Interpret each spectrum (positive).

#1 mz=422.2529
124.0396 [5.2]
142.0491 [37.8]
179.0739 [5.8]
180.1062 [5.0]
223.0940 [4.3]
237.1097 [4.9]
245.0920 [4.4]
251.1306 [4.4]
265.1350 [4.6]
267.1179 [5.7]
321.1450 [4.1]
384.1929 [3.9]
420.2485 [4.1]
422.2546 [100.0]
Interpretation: Tentative composition C23H36NO6+. RT 3.0 min.

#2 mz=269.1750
93.0701 [40.6] C7H9+
95.0859 [39.7] C7H11+
105.0708 [58.5] C8H9+
107.0864 [57.9] C8H11+
109.1014 [35.8] C8H13+
119.0855 [48.2] C9H11+
121.1024 [39.9]
133.1024 [100.0]
145.1015 [50.9] C11H13+
147.1159 [40.2] C11H15+
149.0972 [37.2]
173.1324 [36.3] C13H17+
179.1067 [72.3] C11H15O2+
191.1422 [37.9] C13H19O+
Interpretation: Composition C15H25O4+; not identified further. Class: Prenol lipids. Confidence 1.00. RT 3.1 min.
Structure candidates for C15H24O4 [M+H]+, most likely first: 6% Deoxydihydro-artemisinin, CC1CCC2C(C)C(O)OC3OC4(C)CCC1C32O4; 4% CC1CCC2C(C)COC3OC4(C)CCC1C32OO4; 90% other

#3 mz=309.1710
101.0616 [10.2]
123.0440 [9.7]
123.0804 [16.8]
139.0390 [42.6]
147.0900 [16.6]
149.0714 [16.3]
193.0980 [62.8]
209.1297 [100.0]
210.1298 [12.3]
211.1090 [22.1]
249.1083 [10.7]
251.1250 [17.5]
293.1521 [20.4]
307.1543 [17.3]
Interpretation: Unassigned. RT 3.1 min.

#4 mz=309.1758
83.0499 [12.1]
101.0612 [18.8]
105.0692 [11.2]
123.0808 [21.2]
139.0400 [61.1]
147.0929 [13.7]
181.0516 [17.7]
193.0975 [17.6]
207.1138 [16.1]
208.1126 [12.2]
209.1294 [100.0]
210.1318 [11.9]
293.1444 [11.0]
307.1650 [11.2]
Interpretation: Low-mass fragments fit 105.0692 C8H9+, 83.0499 C5H7O+. RT 3.2 min.

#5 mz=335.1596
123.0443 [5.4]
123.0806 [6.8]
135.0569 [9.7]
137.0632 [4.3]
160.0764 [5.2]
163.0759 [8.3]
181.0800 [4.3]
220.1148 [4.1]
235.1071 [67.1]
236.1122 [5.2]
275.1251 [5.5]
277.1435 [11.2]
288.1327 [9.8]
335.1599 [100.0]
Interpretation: No confident match or formula. RT 3.2 min.

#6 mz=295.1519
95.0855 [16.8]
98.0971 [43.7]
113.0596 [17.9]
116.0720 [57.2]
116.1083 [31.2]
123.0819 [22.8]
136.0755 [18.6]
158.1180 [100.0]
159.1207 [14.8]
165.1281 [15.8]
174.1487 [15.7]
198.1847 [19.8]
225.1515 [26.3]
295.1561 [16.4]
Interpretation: Low-mass fragments fit 165.1281 C11H17O+, 158.1180 C8H16NO2+, 98.0971 C6H12N+, 95.0855 C7H11+. RT 3.3 min.

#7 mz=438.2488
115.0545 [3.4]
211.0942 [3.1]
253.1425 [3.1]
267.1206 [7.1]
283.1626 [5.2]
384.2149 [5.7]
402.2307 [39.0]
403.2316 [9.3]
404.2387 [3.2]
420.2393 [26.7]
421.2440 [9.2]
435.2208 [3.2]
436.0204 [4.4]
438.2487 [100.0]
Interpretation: Losses from the precursor: H2O to 420.2393, 2 H2O to 402.2307. Low-mass fragments fit 115.0545 C9H7+. RT 3.4 min.

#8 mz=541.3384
112.1147 [18.6]
128.0706 [16.5] C6H10NO2+
129.1396 [17.0] C7H17N2+
151.0748 [15.4] C9H11O2+
191.0712 [92.3] C11H11O3+
267.1197 [29.9] C12H17N3O4+•
283.1141 [15.4]
295.1198 [20.2] C16H15N4O2+
377.2556 [28.7] C20H33N4O3+
428.3140 [27.5]
446.3248 [16.5] C27H44NO4+
526.2839 [32.0]
539.2620 [16.7]
541.3367 [100.0] precursor
Interpretation: C30H45N4O5+; most likely C30H44N4O5 as [M+H]+. No structure assigned. A better scan would help confirm this. Confidence 0.82. RT 3.4 min.

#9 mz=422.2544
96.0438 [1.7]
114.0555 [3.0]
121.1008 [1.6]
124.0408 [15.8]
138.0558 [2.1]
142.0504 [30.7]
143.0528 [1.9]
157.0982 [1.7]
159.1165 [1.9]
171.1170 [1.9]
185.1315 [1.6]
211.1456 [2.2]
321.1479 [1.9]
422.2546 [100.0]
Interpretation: Low-mass fragments fit 171.1170 C13H15+, 159.1165 C12H15+, 142.0504 C6H8NO3+, 138.0558 C7H8NO2+, 121.1008 C9H13+, 114.0555 C5H8NO2+. RT 3.5 min.

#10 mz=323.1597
124.0763 [32.7] C7H10NO+
136.0763 [42.4] C8H10NO+
137.0802 [3.6]
164.0714 [100.0] C9H10NO2+
165.0744 [9.2]
182.0823 [11.7] C9H12NO3+
Interpretation: Tentative composition C16H23N2O5+. Confidence 0.51. RT 3.6 min.

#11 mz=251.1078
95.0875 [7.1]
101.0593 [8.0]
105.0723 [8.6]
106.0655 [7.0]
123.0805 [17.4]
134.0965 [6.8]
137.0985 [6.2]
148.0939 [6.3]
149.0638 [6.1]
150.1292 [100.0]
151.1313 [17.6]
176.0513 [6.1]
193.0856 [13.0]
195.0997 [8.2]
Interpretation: Low-mass fragments fit 134.0965 C9H12N+, 106.0655 C7H8N+. RT 3.7 min.

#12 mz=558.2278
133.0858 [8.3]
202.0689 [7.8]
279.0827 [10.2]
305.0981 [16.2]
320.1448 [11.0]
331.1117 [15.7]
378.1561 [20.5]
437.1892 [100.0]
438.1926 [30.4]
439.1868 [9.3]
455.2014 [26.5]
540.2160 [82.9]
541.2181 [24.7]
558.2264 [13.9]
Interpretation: Unassigned. RT 3.7 min.

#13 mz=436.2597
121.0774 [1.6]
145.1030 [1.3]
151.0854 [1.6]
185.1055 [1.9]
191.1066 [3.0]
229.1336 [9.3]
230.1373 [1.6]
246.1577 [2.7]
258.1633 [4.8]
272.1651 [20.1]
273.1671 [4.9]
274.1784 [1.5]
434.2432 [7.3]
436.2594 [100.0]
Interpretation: No annotation. RT 3.7 min.

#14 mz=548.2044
152.1077 [91.7] C9H14NO+
155.0014 [14.9]
169.1346 [31.9] C9H17N2O+
276.1174 [41.9] C10H18N3O6+
306.1280 [25.7]
321.1382 [14.9] C23H17N2+
323.1547 [45.0] C23H19N2+
348.1863 [31.0] C27H24+•
349.1705 [79.8] C25H21N2+
350.1743 [16.0]
366.1966 [100.0] C25H24N3+
367.1994 [19.0]
505.1420 [25.8]
532.2716 [32.0]
Interpretation: Tentative composition C29H30N3O8+. A better scan would help confirm this. Confidence 0.62. RT 4.0 min.
Structure candidates for C29H29N3O8 [M+H]+, most likely first: 9% CC(=O)NC1Cc2ccc(cc2)Oc2cc(ccc2O)CC(C(=O)O)N=C(O)C(Cc2ccc(O)cc2)N=C1O; 8% CC(=O)NC1Cc2cccc(c2)Oc2cc(ccc2O)CC(C(=O)O)NC(=O)C(Cc2ccc(O)cc2)NC1=O; 83% other

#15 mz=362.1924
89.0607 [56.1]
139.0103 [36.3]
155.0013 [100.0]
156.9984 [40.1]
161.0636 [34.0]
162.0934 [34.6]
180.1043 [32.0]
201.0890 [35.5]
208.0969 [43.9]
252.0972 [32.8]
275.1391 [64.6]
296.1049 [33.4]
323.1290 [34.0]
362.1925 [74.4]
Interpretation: Low-mass fragments fit 89.0607 C4H9O2+. RT 4.1 min.

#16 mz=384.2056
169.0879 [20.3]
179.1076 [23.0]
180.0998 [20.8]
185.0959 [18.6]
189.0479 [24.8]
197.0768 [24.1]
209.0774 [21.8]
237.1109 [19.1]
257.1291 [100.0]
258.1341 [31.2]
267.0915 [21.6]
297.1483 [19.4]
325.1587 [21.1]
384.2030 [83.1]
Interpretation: Not annotated. RT 4.1 min.

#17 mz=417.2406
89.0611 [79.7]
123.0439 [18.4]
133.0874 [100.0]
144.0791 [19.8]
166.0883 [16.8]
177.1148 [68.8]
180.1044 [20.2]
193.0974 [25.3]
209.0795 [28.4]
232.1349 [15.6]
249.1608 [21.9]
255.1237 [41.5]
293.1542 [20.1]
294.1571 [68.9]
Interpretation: No confident match or formula. RT 4.2 min.

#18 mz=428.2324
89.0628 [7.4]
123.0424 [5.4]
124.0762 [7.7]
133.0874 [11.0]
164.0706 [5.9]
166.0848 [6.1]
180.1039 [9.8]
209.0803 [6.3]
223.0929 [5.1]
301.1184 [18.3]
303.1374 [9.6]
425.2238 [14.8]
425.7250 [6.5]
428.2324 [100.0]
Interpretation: Low-mass fragments fit 124.0762 C7H10NO+. RT 4.2 min.

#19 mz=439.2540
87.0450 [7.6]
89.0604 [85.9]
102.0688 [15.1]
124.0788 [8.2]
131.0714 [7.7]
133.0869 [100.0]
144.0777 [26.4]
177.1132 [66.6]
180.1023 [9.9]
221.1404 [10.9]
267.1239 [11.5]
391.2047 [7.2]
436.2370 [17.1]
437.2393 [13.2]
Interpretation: Low-mass fragments fit 133.0869 C6H13O3+, 89.0604 C4H9O2+, 87.0450 C4H7O2+. RT 4.3 min.

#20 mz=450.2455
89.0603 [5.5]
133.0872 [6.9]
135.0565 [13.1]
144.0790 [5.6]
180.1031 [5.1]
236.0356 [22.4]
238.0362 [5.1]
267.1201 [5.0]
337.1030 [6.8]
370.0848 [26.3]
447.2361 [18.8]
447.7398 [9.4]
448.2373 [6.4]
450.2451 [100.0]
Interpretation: Low-mass fragments fit 89.0603 C4H9O2+. RT 4.3 min.

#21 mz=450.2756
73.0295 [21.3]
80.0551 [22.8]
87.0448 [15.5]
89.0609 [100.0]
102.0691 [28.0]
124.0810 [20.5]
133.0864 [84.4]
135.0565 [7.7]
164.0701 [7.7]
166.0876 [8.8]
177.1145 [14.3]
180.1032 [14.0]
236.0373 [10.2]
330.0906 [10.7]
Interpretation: Low-mass fragments fit 133.0864 C6H13O3+, 87.0448 C4H7O2+. RT 4.3 min.

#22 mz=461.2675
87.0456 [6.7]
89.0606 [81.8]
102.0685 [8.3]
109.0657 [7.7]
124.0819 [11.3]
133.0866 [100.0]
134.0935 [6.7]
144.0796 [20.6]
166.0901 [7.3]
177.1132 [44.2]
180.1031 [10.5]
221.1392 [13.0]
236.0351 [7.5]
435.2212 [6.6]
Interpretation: Low-mass fragments fit 133.0866 C6H13O3+, 109.0657 C7H9O+, 89.0606 C4H9O2+. RT 4.3 min.

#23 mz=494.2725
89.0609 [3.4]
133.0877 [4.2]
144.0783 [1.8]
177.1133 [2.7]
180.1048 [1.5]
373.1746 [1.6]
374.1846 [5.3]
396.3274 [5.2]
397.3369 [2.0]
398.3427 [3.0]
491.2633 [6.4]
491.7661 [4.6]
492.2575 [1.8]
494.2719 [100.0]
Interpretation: Tentative composition C26H40NO8+. The call may need more than this one scan. RT 4.4 min.

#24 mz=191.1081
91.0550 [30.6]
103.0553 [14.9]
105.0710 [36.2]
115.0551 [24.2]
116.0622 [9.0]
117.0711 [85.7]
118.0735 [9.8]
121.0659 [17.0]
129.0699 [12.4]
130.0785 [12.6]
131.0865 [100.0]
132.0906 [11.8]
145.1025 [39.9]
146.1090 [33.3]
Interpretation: Losses from the precursor: CH2O2 to 145.1025, C2H4O2 to 131.0865. Low-mass fragments fit 131.0865 C10H11+, 129.0699 C10H9+, 115.0551 C9H7+, 91.0550 C7H7+. RT 4.4 min.

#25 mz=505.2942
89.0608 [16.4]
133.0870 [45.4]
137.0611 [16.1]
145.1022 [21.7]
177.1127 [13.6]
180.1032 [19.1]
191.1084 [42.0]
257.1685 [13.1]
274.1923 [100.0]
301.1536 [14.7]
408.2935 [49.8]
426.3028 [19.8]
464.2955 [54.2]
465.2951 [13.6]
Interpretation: Low-mass fragments fit 145.1022 C11H13+. RT 4.5 min.

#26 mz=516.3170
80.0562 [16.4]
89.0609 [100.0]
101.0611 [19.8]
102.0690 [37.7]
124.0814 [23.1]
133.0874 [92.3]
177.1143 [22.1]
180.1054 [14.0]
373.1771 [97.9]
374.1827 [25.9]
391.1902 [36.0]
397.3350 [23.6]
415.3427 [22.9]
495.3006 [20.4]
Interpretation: Not annotated. RT 4.5 min.

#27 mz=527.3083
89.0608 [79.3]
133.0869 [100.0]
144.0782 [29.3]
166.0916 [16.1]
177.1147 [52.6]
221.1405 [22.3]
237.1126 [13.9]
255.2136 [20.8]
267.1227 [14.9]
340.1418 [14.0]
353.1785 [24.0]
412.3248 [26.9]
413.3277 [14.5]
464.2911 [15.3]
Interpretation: Low-mass fragments fit 133.0869 C6H13O3+. RT 4.5 min.

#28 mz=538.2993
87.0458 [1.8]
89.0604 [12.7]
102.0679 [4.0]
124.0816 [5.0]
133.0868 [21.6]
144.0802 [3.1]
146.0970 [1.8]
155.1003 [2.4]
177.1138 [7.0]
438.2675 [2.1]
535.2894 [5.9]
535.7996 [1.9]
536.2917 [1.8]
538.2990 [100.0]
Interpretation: Low-mass fragments fit 146.0970 C10H12N+, 144.0802 C10H10N+, 133.0868 C6H13O3+, 89.0604 C4H9O2+. RT 4.5 min.

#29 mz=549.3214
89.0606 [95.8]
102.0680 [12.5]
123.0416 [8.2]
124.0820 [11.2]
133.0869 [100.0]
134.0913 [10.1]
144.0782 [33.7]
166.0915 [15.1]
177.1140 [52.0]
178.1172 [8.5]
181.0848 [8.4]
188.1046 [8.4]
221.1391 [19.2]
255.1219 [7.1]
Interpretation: Low-mass fragments fit 133.0869 C6H13O3+, 89.0606 C4H9O2+. RT 4.5 min.

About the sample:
Species named by the depositors: Homo sapiens
Instrument: maXis
Preparation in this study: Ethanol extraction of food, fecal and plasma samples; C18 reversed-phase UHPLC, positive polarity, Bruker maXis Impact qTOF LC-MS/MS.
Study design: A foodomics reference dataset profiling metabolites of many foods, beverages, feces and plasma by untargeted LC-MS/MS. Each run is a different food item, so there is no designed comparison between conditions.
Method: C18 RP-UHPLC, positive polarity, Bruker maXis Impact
Extract: ethanol
Study: CIAO C18-LC-MS/MS Positive Polarity
Accession: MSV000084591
